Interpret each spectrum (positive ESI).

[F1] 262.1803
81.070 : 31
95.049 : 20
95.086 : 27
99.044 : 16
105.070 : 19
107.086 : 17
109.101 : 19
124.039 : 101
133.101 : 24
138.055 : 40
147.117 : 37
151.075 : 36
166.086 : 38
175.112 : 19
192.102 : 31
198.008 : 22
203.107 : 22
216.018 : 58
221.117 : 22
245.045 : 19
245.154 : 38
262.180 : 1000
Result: Ion formula probably C16H24NO2+. Estimated probability 0.81. tR 247 s.
Annotated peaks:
- 81.070 = C6H9+
- 95.049 = C6H7O+
- 95.086 = C7H11+
- 99.044 = C5H7O2+
- 105.070 = C8H9+
- 107.086 = C8H11+
- 109.101 = C8H13+
- 124.039 = C6H6NO2+
- 133.101 = C10H13+
- 138.055 = C7H8NO2+
- 147.117 = C11H15+
- 151.075 = C9H11O2+
- 166.086 = C9H12NO2+ loss of C7H12
- 175.112 = C12H15O+ loss of C4H9NO
- 192.102 = C11H14NO2+ loss of C5H10
- 203.107 = C13H15O2+ loss of C3H9N
- 245.154 = C16H21O2+ loss of NH3
- 262.180 = precursor

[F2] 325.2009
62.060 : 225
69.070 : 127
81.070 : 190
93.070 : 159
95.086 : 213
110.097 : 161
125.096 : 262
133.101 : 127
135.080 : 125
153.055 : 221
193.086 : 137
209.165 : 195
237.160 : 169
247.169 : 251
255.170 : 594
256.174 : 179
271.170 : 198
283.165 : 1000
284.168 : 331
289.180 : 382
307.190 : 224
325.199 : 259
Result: Likely formula C18H28O5 ([M+H]+, ion C18H29O5+). Estimated probability 0.75. tR 248 s.
Annotated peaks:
- 69.070 = C5H9+
- 81.070 = C6H9+
- 93.070 = C7H9+
- 95.086 = C7H11+
- 125.096 = C8H13O+
- 133.101 = C10H13+
- 135.080 = C9H11O+
- 153.055 = C8H9O3+
- 193.086 = C11H13O3+
- 247.169 = C16H23O2+ loss of C2H6O3
- 271.170 = C18H23O2+ loss of 3 H2O
- 289.180 = C18H25O3+ loss of 2 H2O
- 307.190 = C18H27O4+ loss of H2O
- 325.199 = precursor

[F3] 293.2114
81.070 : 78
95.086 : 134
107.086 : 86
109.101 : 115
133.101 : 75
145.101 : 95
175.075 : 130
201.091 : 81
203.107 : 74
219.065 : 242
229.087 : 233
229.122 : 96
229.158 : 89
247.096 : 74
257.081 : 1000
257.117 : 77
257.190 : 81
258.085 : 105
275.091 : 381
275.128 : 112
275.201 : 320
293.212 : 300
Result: Ion formula C18H29O3+; adduct and structure open. Much of the strong signal is not assigned to this ion. tR 249 s.

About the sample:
Organism: Alternaria
Acquired on: Q Exactive
Sample: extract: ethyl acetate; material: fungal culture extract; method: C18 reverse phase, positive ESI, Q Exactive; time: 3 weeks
Data set: Chemical and Genetic Fungal Diversity
Tags: LCMS, ALTERNARIA
